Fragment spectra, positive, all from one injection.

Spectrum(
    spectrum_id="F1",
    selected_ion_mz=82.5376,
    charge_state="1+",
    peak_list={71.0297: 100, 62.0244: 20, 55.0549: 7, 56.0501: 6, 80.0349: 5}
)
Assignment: Unassigned. It comes off at 4.3 min.

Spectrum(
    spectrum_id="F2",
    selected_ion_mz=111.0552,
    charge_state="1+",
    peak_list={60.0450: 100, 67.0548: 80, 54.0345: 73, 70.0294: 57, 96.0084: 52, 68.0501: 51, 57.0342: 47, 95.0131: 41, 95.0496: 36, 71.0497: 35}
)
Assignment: The ion is C5H7N2O+. It comes off at 4.4 min.

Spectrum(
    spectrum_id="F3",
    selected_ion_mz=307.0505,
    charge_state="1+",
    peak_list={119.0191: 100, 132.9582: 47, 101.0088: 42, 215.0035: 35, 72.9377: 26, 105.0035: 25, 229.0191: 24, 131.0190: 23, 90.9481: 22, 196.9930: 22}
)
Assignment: Losses from the precursor: C6H8O6 to 131.0190. It comes off at 4.6 min.

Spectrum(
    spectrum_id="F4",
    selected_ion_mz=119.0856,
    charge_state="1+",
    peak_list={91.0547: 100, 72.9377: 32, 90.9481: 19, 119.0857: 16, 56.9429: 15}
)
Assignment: Losses from the precursor: C2H4 to 91.0547. Low-mass fragments fit 91.0547 C7H7+. Possible markers: 91.0547 (benzyl or tropylium). It comes off at 4.8 min.

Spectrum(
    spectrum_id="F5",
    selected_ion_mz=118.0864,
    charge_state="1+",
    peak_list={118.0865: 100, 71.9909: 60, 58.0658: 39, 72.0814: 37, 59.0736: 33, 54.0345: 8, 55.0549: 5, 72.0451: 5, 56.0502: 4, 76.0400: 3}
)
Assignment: The ion is C5H12NO2+. It comes off at 5.0 min.
Annotated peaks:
  m/z 118.0865 C5H12NO2+ precursor
  m/z 76.0400 C2H6NO2+ (C3H6 lost)
  m/z 72.0814 C4H10N+ (CH2O2 lost)
  m/z 72.0451 C3H6NO+ (C2H6O lost)
  m/z 58.0658 C3H8N+ (C2H4O2 lost)
  m/z 56.0502 C3H6N+ (C2H6O2 lost)
  m/z 55.0549 C4H7+ (CH5NO2 lost)
  m/z 54.0345 C3H4N+ (C2H8O2 lost)

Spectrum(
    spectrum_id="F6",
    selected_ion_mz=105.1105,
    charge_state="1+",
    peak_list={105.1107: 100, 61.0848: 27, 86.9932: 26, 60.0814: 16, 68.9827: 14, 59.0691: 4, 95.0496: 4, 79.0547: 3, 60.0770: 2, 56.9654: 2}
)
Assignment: Losses from the precursor: C2H6O to 59.0691. It comes off at 5.2 min.

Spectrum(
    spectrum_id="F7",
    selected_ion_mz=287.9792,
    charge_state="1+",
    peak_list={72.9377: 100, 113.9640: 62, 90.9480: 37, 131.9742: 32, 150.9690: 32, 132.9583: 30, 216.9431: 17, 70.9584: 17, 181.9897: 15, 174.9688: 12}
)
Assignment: Likely inorganic or metal-containing ion. It comes off at 5.2 min.

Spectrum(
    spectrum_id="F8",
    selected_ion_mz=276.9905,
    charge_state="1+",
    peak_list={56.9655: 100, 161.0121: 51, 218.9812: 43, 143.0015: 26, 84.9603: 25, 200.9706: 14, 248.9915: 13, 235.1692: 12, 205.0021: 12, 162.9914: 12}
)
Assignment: Unknown. It comes off at 5.2 min.

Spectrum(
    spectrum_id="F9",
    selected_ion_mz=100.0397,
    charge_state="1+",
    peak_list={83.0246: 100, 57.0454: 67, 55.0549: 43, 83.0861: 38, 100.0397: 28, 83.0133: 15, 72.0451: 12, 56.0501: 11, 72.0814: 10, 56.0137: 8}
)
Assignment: Losses from the precursor: NH3 to 83.0133, CO to 72.0451, CO2 to 56.0501. Low-mass fragments fit 83.0133 C4H3O2+, 72.0451 C3H6NO+, 56.0501 C3H6N+, 56.0137 C2H2NO+. It comes off at 5.2 min.

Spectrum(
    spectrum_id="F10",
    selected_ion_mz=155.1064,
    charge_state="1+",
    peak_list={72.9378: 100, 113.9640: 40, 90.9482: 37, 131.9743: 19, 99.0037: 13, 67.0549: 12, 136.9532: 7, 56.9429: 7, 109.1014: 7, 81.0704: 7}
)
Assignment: C9H15O2+; most likely C9H14O2 as [M+H]+. No structure assigned. Some main peaks are unassigned, so the spectrum may be mixed. It comes off at 5.2 min.

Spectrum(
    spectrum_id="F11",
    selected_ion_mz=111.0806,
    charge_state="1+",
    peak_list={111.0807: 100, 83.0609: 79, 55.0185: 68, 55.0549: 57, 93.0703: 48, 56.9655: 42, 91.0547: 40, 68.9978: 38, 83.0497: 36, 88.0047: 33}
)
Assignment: Losses from the precursor: H2O to 93.0703, C2H4 to 83.0497, C4H8 to 55.0185. Low-mass fragments fit 93.0703 C7H9+, 83.0609 C4H7N2+, 83.0497 C5H7O+, 55.0549 C4H7+, 55.0185 C3H3O+. It comes off at 5.3 min.

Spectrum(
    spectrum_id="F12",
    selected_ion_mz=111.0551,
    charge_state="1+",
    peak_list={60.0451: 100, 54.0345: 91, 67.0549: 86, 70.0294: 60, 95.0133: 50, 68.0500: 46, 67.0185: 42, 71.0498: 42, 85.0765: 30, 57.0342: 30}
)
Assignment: The ion is C5H7N2O+. It comes off at 5.3 min.

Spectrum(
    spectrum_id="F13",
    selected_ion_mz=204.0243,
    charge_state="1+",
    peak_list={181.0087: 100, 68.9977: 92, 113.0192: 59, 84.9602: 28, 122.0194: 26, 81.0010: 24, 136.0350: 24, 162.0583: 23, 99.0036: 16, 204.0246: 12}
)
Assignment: Unknown. It comes off at 5.8 min.

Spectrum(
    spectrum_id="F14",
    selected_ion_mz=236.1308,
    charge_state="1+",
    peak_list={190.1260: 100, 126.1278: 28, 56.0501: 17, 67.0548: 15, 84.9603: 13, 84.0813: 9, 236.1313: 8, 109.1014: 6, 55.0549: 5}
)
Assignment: [M+H]+ of C10H21NO3S; probably 2-amino-9-methanesulfinylnonanoic acid, C[S+]([O-])CCCCCCCC(N)C(=O)O or a near isomer. It comes off at 5.9 min.
Chance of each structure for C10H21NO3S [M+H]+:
  0.27 2-amino-9-methanesulfinylnonanoic acid, C[S+]([O-])CCCCCCCC(N)C(=O)O
  0.73 none of these
Annotated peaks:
  m/z 236.1313 C10H22NO3S+ precursor
  m/z 190.1260 C9H20NOS+ (CH2O2 lost)
  m/z 126.1278 C8H16N+ (C2H6O3S lost)
  m/z 109.1014 C8H13+ (C2H9NO3S lost)
  m/z 84.0813 C5H10N+ (C5H12O3S lost)
  m/z 67.0548 C5H7+ (C5H15NO3S lost)
  m/z 56.0501 C3H6N+ (C7H16O3S lost)
  m/z 55.0549 C4H7+ (C6H15NO3S lost)

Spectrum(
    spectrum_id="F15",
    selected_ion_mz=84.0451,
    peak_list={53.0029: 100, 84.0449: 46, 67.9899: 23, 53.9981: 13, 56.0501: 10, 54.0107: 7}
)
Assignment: C4H6NO+; most likely C4H5NO as [M+H]+. No structure assigned. It comes off at 6.1 min.
Annotated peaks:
  m/z 84.0449 C4H6NO+ precursor
  m/z 56.0501 C3H6N+ (CO lost)
  m/z 53.9981 C2NO+ (C2H6 lost)
  m/z 53.0029 C3HO+ (CH5N lost)

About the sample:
Organism or sample type: Arabidopsis thaliana
MS platform: Q Exactive
This injection: material: leaves; method: C18 reverse phase, positive ESI, Q Exactive; genotype: wild type (Col); treatment: wounding; time: 3 h after wounding; setting: ambient light; extract: methanol-water (1:1)
Title: Athaliana WT mutant 0-6h positive mode
